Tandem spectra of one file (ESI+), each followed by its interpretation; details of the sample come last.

{"spectrum": "F1", "pepmass": 384.2529, "peakList": [[120.082, 16], [130.087, 8, "C6H12NO2+"], [131.086, 6, "C10H11+"], [133.012, 6], [135.116, 7, "C10H15+"], [149.097, 8, "C10H13O+"], [203.137, 6], [219.174, 100, "C15H23O+"], [220.178, 13], [322.307, 11]]}
Interpretation: Ion formula probably C24H34NO3+. It comes off at 5.5 min.

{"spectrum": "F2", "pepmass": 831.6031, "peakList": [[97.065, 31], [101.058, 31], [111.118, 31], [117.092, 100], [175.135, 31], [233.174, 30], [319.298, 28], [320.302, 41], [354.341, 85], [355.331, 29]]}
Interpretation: Low-mass fragments fit 117.092 C6H13O2+, 111.118 C8H15+. It comes off at 6.3 min.

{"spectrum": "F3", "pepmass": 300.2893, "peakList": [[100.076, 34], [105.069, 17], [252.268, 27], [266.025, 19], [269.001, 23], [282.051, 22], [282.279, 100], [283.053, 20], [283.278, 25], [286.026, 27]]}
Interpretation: Tentatively the lipid SPB 18:1;O2 (C18H37NO2, [M+H]+). Much of the strong signal is not assigned to this ion. It comes off at 5.7 min.

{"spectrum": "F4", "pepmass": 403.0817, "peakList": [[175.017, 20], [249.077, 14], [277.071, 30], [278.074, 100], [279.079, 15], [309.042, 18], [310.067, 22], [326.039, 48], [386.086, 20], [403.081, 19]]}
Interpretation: Formula candidates: C18H20NaO7S+ 0.09. It comes off at 5.2 min.

{"spectrum": "F5", "pepmass": 369.3584, "peakList": [[95.087, 4], [109.101, 5, "C8H13+"], [114.104, 20], [309.328, 14, "C20H41N2+ (CH4N2O lost)"], [310.310, 100, "C20H40NO+ (CH5N3 lost)"], [311.315, 21], [352.331, 25, "C21H42N3O+ (NH3 lost)"], [353.339, 6], [369.360, 76, "C21H45N4O+ precursor"]]}
Interpretation: C21H45N4O+; most likely C21H44N4O as [M+H]+. No structure assigned. Likely class: Carboximidic acids and derivatives. It comes off at 6.1 min.
Candidates for C21H44N4O [M+H]+, with the chance of each: 30% N-[4-(diaminomethylideneamino)butyl]hexadecanamide, CCCCCCCCCCCCCCCC(=O)NCCCCN=C(N)N; 4% N-[1-(diaminomethylideneamino)butyl]hexadecanamide, CCCCCCCCCCCCCCCC(=O)NC(CCC)N=C(N)N; 66% something else

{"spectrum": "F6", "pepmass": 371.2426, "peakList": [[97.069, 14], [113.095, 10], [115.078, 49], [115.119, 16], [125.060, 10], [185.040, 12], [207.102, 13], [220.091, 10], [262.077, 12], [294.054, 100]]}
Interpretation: Ion formula probably C20H35O6+. Much of the strong signal is not assigned to this ion. It comes off at 5.1 min.

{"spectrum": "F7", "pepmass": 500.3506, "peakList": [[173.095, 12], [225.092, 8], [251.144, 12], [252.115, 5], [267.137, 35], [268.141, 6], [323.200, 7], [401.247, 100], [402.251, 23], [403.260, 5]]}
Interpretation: Formula candidates: C27H51NO5P+ 0.08. It comes off at 5.9 min.

{"spectrum": "F8", "pepmass": 443.1700, "peakList": [[111.051, 7], [131.033, 94, "C5H7O4+"], [132.038, 10], [145.062, 8], [155.069, 23, "C8H11O3+"], [173.096, 100, "C12H13O+"], [174.098, 10], [217.107, 21, "C10H17O5+"], [255.165, 7], [265.107, 12, "C14H17O5+"]]}
Interpretation: Ion formula probably C24H27O8+. It comes off at 5.4 min.

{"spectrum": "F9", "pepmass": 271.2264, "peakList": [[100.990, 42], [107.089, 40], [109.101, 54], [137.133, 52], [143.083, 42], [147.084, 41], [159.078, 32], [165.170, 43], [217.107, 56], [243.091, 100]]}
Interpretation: Ion formula probably C16H31O3+. It comes off at 6.0 min.

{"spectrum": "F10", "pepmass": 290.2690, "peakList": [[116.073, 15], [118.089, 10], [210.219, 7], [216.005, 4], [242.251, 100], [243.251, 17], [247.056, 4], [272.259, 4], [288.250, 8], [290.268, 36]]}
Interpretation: Ion formula probably C16H36NO3+. Much of the strong signal is not assigned to this ion. It comes off at 5.0 min.

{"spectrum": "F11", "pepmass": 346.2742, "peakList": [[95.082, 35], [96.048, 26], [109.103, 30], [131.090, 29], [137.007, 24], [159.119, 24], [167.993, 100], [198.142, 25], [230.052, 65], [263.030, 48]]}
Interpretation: Ion formula probably C22H36NO2+. This scan alone may not settle the call. Much of the strong signal is not assigned to this ion. It comes off at 6.8 min.

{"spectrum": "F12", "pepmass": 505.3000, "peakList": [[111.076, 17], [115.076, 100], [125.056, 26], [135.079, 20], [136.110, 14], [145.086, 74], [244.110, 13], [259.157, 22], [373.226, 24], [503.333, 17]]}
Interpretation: Low-mass fragments fit 115.076 C6H11O2+. It comes off at 5.0 min.

{"spectrum": "F13", "pepmass": 901.3667, "peakList": [[281.101, 10], [367.136, 11], [453.175, 16], [471.182, 8], [539.210, 11], [557.221, 11], [625.244, 11], [643.262, 9], [729.287, 6, "C30H49O20+"], [901.364, 100, "C40H62NaO21+ precursor"]]}
Interpretation: Likely CC(O)CC(=O)OC(C)CC(=O)OC(C)CC(=O)OC(C)CC(=O)OC(C)CC(=O)OC(C)CC(=O)OC(C)CC(=O)OC(C)CC(=O)OC(C)CC(=O)OC(C)CC(=O)O (C40H62O21, [M+Na]+). It comes off at 5.7 min.
Candidates for C40H62O21 [M+Na]+, with the chance of each: 74% CC(O)CC(=O)OC(C)CC(=O)OC(C)CC(=O)OC(C)CC(=O)OC(C)CC(=O)OC(C)CC(=O)OC(C)CC(=O)OC(C)CC(=O)OC(C)CC(=O)OC(C)CC(=O)O; 26% something else

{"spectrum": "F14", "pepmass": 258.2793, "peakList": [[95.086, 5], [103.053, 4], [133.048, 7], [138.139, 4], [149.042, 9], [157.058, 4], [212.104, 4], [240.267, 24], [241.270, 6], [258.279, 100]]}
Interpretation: Ion formula probably C16H36NO+. It comes off at 5.6 min.

{"spectrum": "F15", "pepmass": 197.0966, "peakList": [[103.055, 21, "C8H7+ (C6H6O lost)"], [104.057, 21], [119.052, 38], [120.048, 26], [155.079, 15], [168.089, 14], [178.076, 100], [179.086, 26, "C14H11+ (H2O lost)"], [181.066, 41, "C13H9O+ (CH4 lost)"], [182.081, 21]]}
Interpretation: C14H13O+; most likely C14H12O as [M+H]+. No structure assigned. It comes off at 6.8 min.
Candidates for C14H12O [M+H]+, with the chance of each: 39% stilben-4-ol, Oc1ccc(C=Cc2ccccc2)cc1; 61% something else

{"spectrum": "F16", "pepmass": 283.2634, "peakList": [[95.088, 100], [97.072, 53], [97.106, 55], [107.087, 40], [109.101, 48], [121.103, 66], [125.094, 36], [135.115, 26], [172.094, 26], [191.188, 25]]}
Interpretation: Ion formula probably C18H35O2+. Much of the strong signal is not assigned to this ion. It comes off at 6.7 min.

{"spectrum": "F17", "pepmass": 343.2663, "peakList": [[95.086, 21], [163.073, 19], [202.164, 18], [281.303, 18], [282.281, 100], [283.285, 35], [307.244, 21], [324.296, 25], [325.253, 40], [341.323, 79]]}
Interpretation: Precursor loses 2 H2O to 307.244. Low-mass fragments fit 95.086 C7H11+. It comes off at 5.6 min.

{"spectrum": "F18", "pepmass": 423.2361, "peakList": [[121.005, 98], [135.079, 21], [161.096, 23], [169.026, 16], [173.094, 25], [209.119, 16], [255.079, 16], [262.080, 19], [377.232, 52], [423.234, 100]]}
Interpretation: Precursor loses CH2O2 to 377.232. It comes off at 5.4 min.

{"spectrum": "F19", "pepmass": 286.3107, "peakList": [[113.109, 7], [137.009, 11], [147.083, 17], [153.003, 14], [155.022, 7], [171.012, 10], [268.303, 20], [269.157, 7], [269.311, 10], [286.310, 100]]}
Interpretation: Ion formula probably C18H40NO+. It comes off at 6.2 min.

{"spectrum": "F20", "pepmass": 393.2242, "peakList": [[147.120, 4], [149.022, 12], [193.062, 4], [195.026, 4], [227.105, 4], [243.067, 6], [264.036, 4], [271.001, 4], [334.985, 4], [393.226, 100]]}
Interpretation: Ion formula probably C20H34NaO6+. It comes off at 5.0 min.

{"spectrum": "F21", "pepmass": 732.5453, "peakList": [[115.076, 19, "C6H11O2+"], [117.092, 100, "C6H13O2+"], [135.079, 24, "C9H11O+"], [175.132, 52, "C9H19O3+"], [176.135, 11], [209.117, 13, "C12H17O3+"], [233.175, 62, "C12H25O4+"], [291.220, 17], [452.362, 14], [732.556, 13]]}
Interpretation: Tentatively PPG (12), CC(O)COC(C)COC(C)COC(C)COC(C)COC(C)COC(C)COC(C)COC(C)COC(C)COC(C)COC(C)CO (C36H74O13, [M+NH4]+). It comes off at 5.8 min.
Candidates for C36H74O13 [M+NH4]+, with the chance of each: 54% PPG (12), CC(O)COC(C)COC(C)COC(C)COC(C)COC(C)COC(C)COC(C)COC(C)COC(C)COC(C)COC(C)CO; 46% something else

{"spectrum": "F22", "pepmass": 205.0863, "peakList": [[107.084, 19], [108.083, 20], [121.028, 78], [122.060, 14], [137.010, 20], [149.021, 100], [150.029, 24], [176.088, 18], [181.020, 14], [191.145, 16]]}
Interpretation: Ion formula C12H13O3+; adduct and structure open. This scan alone may not settle the call. Much of the strong signal is not assigned to this ion. It comes off at 6.5 min.

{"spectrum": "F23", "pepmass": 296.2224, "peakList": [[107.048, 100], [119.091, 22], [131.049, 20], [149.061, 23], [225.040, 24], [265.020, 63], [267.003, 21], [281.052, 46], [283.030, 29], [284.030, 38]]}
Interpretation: Ion formula probably C17H30NO3+. Much of the strong signal is not assigned to this ion. It comes off at 5.8 min.

{"spectrum": "F24", "pepmass": 729.2935, "peakList": [[281.098, 19, "C12H18NaO6+"], [299.120, 10], [367.134, 24], [385.144, 14], [453.170, 31, "C20H30NaO10+"], [471.184, 21], [539.212, 20], [557.219, 8], [625.244, 13], [729.292, 100, "C32H50NaO17+ precursor"]]}
Interpretation: C32H50NaO17+; most likely C32H50O17 as [M+Na]+. No structure assigned. It comes off at 5.3 min.
Candidates for C32H50O17 [M+Na]+, with the chance of each: 22% CC(O)CC(=O)OC(C)CC(=O)OC(C)CC(=O)OC(C)CC(=O)OC(C)CC(=O)OC(C)CC(=O)OC(C)CC(=O)OC(C)CC(=O)O (in silico); 78% something else

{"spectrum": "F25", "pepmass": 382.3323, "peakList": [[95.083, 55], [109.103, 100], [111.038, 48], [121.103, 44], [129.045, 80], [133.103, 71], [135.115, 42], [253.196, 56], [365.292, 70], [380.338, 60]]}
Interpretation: Ion formula probably C23H44NO3+. Much of the strong signal is not assigned to this ion. It comes off at 6.7 min.

{"spectrum": "F26", "pepmass": 223.0970, "peakList": [[107.048, 18, "C7H7O+"], [107.073, 11], [117.070, 15, "C9H9+"], [119.085, 19, "C9H11+"], [121.027, 22, "C7H5O2+"], [147.079, 36, "C10H11O+ (C2H4O3 lost)"], [149.001, 11], [149.023, 100, "C8H5O3+ (C4H10O lost)"], [167.990, 20], [209.030, 10]]}
Interpretation: C12H15O4+; most likely C12H14O4 as [M+H]+. No structure assigned. It comes off at 6.8 min.
Candidates for C12H14O4 [M+H]+, with the chance of each: 24% Diethyl phthalate, CCOC(=O)c1ccccc1C(=O)OCC; 76% something else

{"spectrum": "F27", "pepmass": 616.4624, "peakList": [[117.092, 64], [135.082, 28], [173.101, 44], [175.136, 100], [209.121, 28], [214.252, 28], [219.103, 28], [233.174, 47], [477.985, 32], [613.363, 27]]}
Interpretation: Low-mass fragments fit 117.092 C6H13O2+. It comes off at 5.2 min.

{"spectrum": "F28", "pepmass": 657.4777, "peakList": [[99.075, 9], [115.078, 9], [117.091, 100, "C6H13O2+"], [135.080, 29, "C9H11O+"], [173.094, 8], [175.135, 40], [209.119, 30, "C12H17O3+"], [325.176, 10], [493.260, 8], [641.036, 8]]}
Interpretation: Likely PPG (11), CC(O)COC(C)COC(C)COC(C)COC(C)COC(C)COC(C)COC(C)COC(C)COC(C)COC(C)CO (C33H68O12, [M+H]+). It comes off at 5.5 min.
Candidates for C33H68O12 [M+H]+, with the chance of each: 85% PPG (11), CC(O)COC(C)COC(C)COC(C)COC(C)COC(C)COC(C)COC(C)COC(C)COC(C)COC(C)CO; 15% something else

{"spectrum": "F29", "pepmass": 278.1757, "peakList": [[95.046, 25], [123.045, 25, "C7H7O2+"], [149.023, 100, "C8H5O3+"], [149.047, 28], [150.026, 24], [166.052, 54], [179.108, 57, "C11H15O2+ (C5H9NO lost)"], [191.144, 47, "C13H19O+ (C3H5NO2 lost)"], [222.114, 44], [235.170, 37, "C15H23O2+ (HNCO lost)"]]}
Interpretation: C16H24NO3+; most likely C16H23NO3 as [M+H]+. No structure assigned. It comes off at 6.7 min.

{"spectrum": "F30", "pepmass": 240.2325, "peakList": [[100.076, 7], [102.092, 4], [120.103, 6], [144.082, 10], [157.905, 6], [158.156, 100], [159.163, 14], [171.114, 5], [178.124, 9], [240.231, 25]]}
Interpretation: Ion formula C15H30NO+; adduct and structure open. This scan alone may not settle the call. Much of the strong signal is not assigned to this ion. It comes off at 6.2 min.

{"spectrum": "F31", "pepmass": 674.5047, "peakList": [[95.025, 7], [115.076, 7, "C6H11O2+"], [117.091, 100, "C6H13O2+"], [131.072, 14], [175.132, 60, "C9H19O3+"], [209.118, 11, "C12H17O3+"], [227.157, 7], [233.174, 61, "C12H25O4+"], [291.217, 10, "C15H31O5+"], [658.473, 9, "C32H68NO12+ (CH4 lost)"]]}
Interpretation: Ion formula probably C33H72NO12+. Another ion of the same compound would help confirm this. It comes off at 5.5 min.

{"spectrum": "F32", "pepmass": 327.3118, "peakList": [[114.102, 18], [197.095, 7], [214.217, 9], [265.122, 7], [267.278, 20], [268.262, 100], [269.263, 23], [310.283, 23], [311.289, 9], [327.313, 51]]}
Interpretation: Precursor loses NH3 to 310.283. Formula candidates: C18H39N4O+ 0.79. The first would be C18H38N4O as [M+H]+. Assuming C18H39N4O+: peaks explained: 310.283 C18H36N3O+, 268.262 C17H34NO+, 267.278 C17H35N2+, 214.217 C13H28NO+, 114.102 C5H12N3+. It comes off at 5.3 min.

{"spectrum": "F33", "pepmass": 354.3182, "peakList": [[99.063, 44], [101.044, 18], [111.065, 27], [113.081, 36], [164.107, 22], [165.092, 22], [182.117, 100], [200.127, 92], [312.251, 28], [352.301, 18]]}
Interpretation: Unknown. It comes off at 6.2 min.

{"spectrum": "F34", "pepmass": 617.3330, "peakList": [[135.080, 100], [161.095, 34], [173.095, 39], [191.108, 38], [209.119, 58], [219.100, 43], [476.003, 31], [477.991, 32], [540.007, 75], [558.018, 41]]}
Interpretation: Unassigned. It comes off at 5.2 min.

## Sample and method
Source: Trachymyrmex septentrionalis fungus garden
MS platform: maXis
Study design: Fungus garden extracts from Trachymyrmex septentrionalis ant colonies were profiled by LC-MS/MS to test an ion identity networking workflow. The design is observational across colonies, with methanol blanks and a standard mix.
Sample metadata: method: reverse phase C18, ESI positive, maXis Q-TOF; material: fungus garden; latitude and longitude as deposited: 33.01 N, 81.90 W; extract: dichloromethane-methanol 2:1
Dataset: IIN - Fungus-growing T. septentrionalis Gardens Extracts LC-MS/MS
